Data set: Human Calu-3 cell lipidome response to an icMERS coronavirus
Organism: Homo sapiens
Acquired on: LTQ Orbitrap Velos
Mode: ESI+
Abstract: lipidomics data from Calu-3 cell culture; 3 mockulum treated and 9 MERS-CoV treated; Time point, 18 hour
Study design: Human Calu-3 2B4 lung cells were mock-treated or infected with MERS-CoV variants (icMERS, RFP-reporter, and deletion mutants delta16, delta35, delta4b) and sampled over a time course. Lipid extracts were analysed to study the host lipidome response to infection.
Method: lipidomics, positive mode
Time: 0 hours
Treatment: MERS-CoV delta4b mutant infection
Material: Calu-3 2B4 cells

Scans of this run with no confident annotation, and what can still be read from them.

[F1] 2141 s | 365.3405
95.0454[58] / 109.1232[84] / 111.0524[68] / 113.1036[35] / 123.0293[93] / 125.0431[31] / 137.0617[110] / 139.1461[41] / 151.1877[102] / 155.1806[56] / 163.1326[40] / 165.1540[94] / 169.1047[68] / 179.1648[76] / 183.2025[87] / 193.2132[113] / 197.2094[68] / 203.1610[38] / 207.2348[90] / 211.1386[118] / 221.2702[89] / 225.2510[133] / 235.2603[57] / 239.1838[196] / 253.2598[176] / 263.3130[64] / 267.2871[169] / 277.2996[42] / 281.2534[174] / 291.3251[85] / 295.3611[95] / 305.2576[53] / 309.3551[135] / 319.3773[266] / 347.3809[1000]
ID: Composition C24H45O2+; not identified further. This scan alone may not settle the call. Much of the strong signal is not assigned to this ion.

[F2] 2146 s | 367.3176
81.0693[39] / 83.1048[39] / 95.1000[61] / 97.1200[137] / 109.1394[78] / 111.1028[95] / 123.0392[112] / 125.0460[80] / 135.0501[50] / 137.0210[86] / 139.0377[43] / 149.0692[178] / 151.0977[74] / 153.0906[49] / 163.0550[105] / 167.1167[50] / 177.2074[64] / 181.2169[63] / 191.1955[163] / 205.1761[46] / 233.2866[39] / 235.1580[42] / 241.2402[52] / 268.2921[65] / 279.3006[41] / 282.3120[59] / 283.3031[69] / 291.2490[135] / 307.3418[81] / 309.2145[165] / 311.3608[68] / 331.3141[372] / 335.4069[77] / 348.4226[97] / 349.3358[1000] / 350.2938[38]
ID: Tentative composition C21H44NaO3+. This ion alone may not settle the call. Much of the strong signal is not assigned to this ion.

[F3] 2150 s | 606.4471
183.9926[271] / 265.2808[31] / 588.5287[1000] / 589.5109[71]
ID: Composition C32H65NO7P+; not identified further. This scan alone may not settle the call. Much of the strong signal is not assigned to this ion.
